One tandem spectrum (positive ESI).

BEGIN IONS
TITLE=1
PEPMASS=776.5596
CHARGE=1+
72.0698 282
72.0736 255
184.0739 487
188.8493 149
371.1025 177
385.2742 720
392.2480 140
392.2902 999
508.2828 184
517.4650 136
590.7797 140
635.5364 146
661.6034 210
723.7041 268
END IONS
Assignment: Tentative composition C45H79NO7P+. Confidence 0.88. It comes off at 20.9 min.
Assigned peaks: 508.2828 C27H43NO6P+; 392.2902 C20H43NO4P+; 184.0739 C5H15NO4P+

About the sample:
Organism or sample type: Mus musculus
Mass spectrometer: Q Exactive
Sample metadata: extract: chloroform lipid extract, 3x diluted; material: whole brain; genotype: wild type
Study: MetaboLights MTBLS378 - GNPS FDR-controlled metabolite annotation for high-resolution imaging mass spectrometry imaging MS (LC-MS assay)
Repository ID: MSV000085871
